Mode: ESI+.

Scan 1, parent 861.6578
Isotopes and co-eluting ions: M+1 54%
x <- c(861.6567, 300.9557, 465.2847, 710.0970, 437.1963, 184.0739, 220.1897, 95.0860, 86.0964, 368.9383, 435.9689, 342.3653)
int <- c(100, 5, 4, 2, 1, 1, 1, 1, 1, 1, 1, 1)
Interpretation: By mass alone: 95.0860 C7H11+, 86.0964 C5H12N+. Retention 10.5 min. Energy setting: 40.

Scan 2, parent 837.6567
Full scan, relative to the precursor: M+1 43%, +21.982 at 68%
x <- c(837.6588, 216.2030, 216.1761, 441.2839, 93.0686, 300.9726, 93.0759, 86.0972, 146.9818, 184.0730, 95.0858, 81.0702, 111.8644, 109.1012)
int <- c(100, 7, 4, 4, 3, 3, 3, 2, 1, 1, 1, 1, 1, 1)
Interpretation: By mass alone: 109.1012 C8H13+, 95.0858 C7H11+, 86.0972 C5H12N+, 81.0702 C6H9+. Retention 10.5 min. Energy setting: 40.

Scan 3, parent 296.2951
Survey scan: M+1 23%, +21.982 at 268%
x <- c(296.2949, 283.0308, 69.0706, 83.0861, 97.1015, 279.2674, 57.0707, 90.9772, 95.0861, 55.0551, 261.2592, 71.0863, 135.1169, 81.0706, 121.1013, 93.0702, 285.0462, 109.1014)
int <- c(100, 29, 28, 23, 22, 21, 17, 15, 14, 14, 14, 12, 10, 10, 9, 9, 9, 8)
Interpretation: Ion formula C19H38NO+; adduct and structure open. Likely class: Fatty Acyls. Retention 10.5 min. Energy setting: 40.
Annotated peaks: 55.0551: C4H7+; 57.0707: C4H9+; 69.0706: C5H9+; 71.0863: C5H11+; 81.0706: C6H9+; 83.0861: C6H11+; 93.0702: C7H9+; 95.0861: C7H11+; 97.1015: C7H13+; 109.1014: C8H13+; 121.1013: C9H13+; 135.1169: C10H15+; 261.2592: C19H33+ (loss of H2O + NH3); 296.2949: C19H38NO+ precursor

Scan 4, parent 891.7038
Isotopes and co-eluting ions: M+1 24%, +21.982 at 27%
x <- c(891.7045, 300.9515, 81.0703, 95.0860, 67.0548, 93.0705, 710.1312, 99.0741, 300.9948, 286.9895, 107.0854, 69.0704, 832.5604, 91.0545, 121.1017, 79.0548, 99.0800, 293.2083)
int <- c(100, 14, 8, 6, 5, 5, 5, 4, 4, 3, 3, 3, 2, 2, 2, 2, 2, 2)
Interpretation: Best ion formula, uncertain: C55H96NaO7+. This ion alone may not settle the call. Retention 10.5 min. Energy setting: 40.

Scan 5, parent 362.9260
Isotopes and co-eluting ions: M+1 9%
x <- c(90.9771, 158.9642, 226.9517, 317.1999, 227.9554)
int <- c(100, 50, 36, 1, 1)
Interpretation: Reads as inorganic or metal-containing ion. Retention 10.5 min. Energy setting: 40.

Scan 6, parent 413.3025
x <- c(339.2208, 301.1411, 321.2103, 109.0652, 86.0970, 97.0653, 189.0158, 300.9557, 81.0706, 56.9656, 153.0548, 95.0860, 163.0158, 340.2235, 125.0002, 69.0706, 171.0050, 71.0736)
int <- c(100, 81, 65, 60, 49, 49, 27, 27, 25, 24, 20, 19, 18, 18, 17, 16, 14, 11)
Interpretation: By mass alone: 153.0548 C8H9O3+, 109.0652 C7H9O+, 97.0653 C6H9O+, 95.0860 C7H11+, 86.0970 C5H12N+, 81.0706 C6H9+, 69.0706 C5H9+. The spectrum may be mixed. Retention 10.5 min. Energy setting: 40.

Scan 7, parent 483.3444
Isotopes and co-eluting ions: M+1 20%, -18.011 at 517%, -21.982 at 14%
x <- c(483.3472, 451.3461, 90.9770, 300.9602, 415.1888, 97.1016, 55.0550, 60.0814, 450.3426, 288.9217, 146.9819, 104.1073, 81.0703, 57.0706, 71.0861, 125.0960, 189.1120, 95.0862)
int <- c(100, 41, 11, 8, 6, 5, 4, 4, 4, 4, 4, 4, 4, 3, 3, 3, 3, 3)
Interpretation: By mass alone: 104.1073 C5H14NO+, 97.1016 C7H13+, 95.0862 C7H11+, 81.0703 C6H9+, 71.0861 C5H11+, 60.0814 C3H10N+, 57.0706 C4H9+, 55.0550 C4H7+. Retention 10.5 min. Energy setting: 40.

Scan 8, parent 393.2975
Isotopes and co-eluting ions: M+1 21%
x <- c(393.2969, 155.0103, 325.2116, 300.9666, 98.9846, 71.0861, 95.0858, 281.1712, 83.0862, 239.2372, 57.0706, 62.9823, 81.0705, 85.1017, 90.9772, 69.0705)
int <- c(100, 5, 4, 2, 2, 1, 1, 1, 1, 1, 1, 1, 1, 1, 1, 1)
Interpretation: Ion C22H42NaO4+, likely [M+Na]+ of C22H42O4; structure open. Retention 10.5 min. Energy setting: 40.

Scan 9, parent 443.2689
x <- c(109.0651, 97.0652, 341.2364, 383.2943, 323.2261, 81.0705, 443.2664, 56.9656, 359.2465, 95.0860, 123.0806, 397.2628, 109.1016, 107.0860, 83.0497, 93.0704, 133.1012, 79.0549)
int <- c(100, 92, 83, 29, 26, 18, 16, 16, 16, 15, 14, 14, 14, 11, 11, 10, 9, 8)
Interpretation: Tentative formulas, best first: C29H35N2O2+ (score 0.77, explains 81%). If right, neutral C29H34N2O2, [M+H]+. Under C29H35N2O2+: assigned ions: 133.1012 C10H13+, 123.0806 C8H11O+, 109.1016 C8H13+, 109.0651 C7H9O+, 107.0860 C8H11+, 97.0652 C6H9O+, 95.0860 C7H11+, 93.0704 C7H9+, 83.0497 C5H7O+, 81.0705 C6H9+, 79.0549 C6H7+. The spectrum may be mixed. Retention 10.5 min. Energy setting: 40.

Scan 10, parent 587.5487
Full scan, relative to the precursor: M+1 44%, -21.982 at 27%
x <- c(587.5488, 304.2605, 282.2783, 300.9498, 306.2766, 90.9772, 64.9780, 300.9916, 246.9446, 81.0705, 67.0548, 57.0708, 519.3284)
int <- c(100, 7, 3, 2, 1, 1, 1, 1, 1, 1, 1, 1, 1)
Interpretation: Ion formula C36H72N2NaO2+; adduct and structure open. This ion alone may not settle the call. Retention 10.5 min. Energy setting: 40.

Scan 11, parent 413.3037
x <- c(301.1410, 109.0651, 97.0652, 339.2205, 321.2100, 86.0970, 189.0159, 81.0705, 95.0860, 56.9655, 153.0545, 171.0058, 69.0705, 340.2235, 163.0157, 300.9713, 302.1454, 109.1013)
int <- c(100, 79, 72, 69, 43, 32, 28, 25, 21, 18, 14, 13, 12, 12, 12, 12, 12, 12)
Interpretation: By mass alone: 109.1013 C8H13+, 109.0651 C7H9O+, 97.0652 C6H9O+, 95.0860 C7H11+, 86.0970 C5H12N+, 81.0705 C6H9+, 69.0705 C5H9+. The spectrum may be mixed. Retention 10.5 min. Energy setting: 40.

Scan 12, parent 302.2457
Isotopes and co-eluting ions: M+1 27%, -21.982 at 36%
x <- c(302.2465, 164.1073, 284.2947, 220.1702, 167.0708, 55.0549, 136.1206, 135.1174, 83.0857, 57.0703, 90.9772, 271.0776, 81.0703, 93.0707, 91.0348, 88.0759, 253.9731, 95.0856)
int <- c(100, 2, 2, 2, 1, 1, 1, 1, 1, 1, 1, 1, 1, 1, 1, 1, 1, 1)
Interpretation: Ion formula C18H33NNaO+; adduct and structure open. This ion alone may not settle the call. Retention 10.5 min. Energy setting: 40.

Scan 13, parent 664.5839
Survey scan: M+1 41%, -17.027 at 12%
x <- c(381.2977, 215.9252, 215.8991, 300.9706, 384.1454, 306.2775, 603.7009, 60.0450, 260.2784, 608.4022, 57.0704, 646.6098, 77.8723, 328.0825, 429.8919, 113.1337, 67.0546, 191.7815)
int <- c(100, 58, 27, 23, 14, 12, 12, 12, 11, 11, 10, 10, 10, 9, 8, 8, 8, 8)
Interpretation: By mass alone: 67.0546 C5H7+, 60.0450 C2H6NO+, 57.0704 C4H9+. Retention 10.5 min. Energy setting: 40.

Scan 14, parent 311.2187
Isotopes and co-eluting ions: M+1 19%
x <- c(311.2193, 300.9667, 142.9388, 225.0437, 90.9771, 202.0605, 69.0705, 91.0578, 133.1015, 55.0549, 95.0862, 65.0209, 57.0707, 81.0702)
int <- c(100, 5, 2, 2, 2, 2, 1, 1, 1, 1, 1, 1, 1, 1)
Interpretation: Best ion formula, uncertain: C16H32NaO4+. A better scan would help confirm this. Retention 10.5 min. Energy setting: 40.

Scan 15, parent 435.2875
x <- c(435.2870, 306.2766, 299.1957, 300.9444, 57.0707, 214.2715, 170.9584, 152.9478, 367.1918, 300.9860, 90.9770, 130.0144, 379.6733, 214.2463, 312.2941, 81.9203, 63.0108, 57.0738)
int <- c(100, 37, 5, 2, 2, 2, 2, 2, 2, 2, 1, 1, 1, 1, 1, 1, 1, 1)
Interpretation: Ion formula C27H40NaO3+; adduct and structure open. This ion alone may not settle the call. The spectrum may be mixed. Retention 10.5 min. Energy setting: 40.

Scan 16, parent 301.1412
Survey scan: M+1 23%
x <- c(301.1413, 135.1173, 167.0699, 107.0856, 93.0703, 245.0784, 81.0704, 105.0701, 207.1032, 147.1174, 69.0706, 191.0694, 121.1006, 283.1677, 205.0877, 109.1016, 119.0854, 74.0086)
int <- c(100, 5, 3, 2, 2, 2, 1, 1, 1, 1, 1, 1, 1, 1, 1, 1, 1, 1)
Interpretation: Ion C16H22NaO4+, likely [M+Na]+ of C16H22O4; structure open. Retention 10.5 min. Energy setting: 40.
Chance of each structure for C16H22O4 [M+Na]+: Diisobutyl phthalate, CC(C)COC(=O)c1ccccc1C(=O)OCC(C)C: 0.06; Dibutyl terephthalate, CCCCOC(=O)c1ccc(C(=O)OCCCC)cc1: 0.04; CCC(C)C(O)=C1C(=O)C(CC=C(C)C)C(=O)C=C1O: 0.03; other: 0.87
Annotated peaks: 69.0706: C5H9+; 81.0704: C6H9+; 93.0703: C7H9+; 105.0701: C8H9+; 107.0856: C8H11+; 109.1016: C8H13+; 119.0854: C9H11+; 121.1006: C9H13+; 135.1173: C10H15+; 147.1174: C11H15+; 167.0699: C9H11O3+; 191.0694: C9H12NaO3+; 207.1032: C12H15O3+ (loss of C4H7NaO); 245.0784: C12H14NaO4+ (loss of C4H8); 301.1413: C16H22NaO4+ precursor

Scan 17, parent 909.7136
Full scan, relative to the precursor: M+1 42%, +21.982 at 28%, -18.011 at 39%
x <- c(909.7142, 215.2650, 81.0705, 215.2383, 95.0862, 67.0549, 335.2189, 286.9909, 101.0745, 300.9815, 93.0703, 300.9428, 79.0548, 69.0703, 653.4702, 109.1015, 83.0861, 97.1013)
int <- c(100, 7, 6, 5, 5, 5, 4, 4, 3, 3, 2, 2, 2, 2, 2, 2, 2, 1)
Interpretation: Best ion formula, uncertain: C55H98NaO8+. Retention 10.5 min. Energy setting: 40.
Annotated peaks: 67.0549: C5H7+; 69.0703: C5H9+; 79.0548: C6H7+; 81.0705: C6H9+; 83.0861: C6H11+; 93.0703: C7H9+; 95.0862: C7H11+; 97.1013: C7H13+; 109.1015: C8H13+; 215.2383: C14H31O+; 909.7142: C55H98NaO8+ precursor

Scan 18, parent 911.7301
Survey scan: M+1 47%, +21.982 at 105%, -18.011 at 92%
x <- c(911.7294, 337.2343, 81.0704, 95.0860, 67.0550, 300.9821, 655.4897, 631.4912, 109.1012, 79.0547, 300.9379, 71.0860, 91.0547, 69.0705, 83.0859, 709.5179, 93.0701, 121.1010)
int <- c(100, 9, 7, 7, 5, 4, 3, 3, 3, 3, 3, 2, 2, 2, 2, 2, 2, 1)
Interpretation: Best ion formula, uncertain: C55H100NaO8+. Retention 10.5 min. Energy setting: 40.
Annotated peaks: 67.0550: C5H7+; 69.0705: C5H9+; 71.0860: C5H11+; 79.0547: C6H7+; 81.0704: C6H9+; 83.0859: C6H11+; 91.0547: C7H7+; 93.0701: C7H9+; 95.0860: C7H11+; 109.1012: C8H13+; 121.1010: C9H13+; 631.4912: C37H68NaO6+; 911.7294: C55H100NaO8+ precursor

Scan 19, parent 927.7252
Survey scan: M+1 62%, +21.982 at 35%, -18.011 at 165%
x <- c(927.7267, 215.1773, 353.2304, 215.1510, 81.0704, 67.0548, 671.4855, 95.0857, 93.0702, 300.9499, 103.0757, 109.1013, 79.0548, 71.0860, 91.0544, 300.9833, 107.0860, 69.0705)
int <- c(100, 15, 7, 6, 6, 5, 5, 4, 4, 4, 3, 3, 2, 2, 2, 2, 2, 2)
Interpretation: Best ion formula, uncertain: C55H100NaO9+. A better scan would help confirm this. Retention 10.5 min. Energy setting: 40.
Annotated peaks: 67.0548: C5H7+; 69.0705: C5H9+; 71.0860: C5H11+; 79.0548: C6H7+; 81.0704: C6H9+; 91.0544: C7H7+; 93.0702: C7H9+; 95.0857: C7H11+; 103.0757: C5H11O2+; 107.0860: C8H11+; 109.1013: C8H13+; 353.2304: C18H34NaO5+; 671.4855: C39H68NaO7+; 927.7267: C55H100NaO9+ precursor

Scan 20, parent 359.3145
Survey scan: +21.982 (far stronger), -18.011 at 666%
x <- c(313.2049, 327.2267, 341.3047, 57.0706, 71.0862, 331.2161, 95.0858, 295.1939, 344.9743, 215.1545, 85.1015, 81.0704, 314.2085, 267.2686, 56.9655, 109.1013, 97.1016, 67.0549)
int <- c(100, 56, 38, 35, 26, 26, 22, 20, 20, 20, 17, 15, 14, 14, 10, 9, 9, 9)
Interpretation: Ion formula C21H43O4+; adduct and structure open. Much of the strong signal is not assigned to this ion. Retention 10.6 min. Energy setting: 40.

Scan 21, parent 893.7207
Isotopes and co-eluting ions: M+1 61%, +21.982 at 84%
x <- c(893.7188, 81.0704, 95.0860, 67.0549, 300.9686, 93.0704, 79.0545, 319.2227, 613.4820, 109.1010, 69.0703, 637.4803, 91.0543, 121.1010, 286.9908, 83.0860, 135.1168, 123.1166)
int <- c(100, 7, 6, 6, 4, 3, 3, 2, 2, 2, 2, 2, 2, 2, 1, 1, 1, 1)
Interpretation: Best ion formula, uncertain: C55H98NaO7+. Retention 10.6 min. Energy setting: 40.
Annotated peaks: 67.0549: C5H7+; 69.0703: C5H9+; 79.0545: C6H7+; 81.0704: C6H9+; 83.0860: C6H11+; 91.0543: C7H7+; 93.0704: C7H9+; 95.0860: C7H11+; 109.1010: C8H13+; 121.1010: C9H13+; 123.1166: C9H15+; 135.1168: C10H15+; 613.4820: C37H66NaO5+; 637.4803: C39H66NaO5+; 893.7188: C55H98NaO7+ precursor

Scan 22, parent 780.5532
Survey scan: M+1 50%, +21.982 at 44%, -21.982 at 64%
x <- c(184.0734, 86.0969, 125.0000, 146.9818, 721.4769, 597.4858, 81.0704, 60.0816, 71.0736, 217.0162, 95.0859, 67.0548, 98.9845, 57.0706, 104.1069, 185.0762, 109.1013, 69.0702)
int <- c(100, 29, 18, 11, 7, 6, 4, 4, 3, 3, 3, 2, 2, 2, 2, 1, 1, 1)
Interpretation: Best ion formula, uncertain: C42H80NNaO8P+. Likely class: Glycerophospholipids. This ion alone may not settle the call. Retention 10.6 min. Energy setting: 40.
Annotated peaks: 86.0969: C5H12N+; 146.9818: C2H5NaO4P+

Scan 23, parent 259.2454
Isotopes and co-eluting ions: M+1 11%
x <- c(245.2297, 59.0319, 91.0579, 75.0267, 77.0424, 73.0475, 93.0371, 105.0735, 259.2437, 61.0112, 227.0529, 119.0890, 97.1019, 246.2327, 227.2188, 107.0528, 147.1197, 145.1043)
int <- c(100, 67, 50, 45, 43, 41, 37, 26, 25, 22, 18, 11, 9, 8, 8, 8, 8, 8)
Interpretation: No annotation. Retention 10.6 min. Energy setting: 40.

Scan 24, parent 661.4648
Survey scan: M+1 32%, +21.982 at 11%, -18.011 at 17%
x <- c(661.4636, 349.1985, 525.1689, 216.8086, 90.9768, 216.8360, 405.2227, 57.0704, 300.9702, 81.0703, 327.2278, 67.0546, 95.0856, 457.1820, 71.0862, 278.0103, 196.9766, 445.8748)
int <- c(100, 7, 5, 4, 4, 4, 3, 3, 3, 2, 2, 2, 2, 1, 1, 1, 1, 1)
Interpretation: Ion C37H66NaO8+, likely [M+Na]+ of C37H66O8; structure open. Retention 10.6 min. Energy setting: 40.

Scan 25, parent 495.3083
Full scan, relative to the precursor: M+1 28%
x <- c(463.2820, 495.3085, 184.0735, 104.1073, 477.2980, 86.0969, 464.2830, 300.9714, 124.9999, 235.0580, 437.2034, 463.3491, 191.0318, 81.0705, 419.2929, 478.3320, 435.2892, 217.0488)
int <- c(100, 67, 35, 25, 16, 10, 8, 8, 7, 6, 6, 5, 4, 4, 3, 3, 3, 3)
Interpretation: Precursor loses H2O to 477.2980. By mass alone: 104.1073 C5H14NO+, 86.0969 C5H12N+. Retention 10.6 min. Energy setting: 40.

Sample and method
Species: Triticum aestivum
Acquired on: Thermo Q Exactive HF-X Orbitrap
Run details: material: grain; extract: 80% methanol; method: positive polarity, C18; strain: Zhoumai 22; chromatography: Reversed phase; Thermo Hypersil GOLD C18 (100 x 2.1mm, 1.9um); sample source: wheat grains
Study: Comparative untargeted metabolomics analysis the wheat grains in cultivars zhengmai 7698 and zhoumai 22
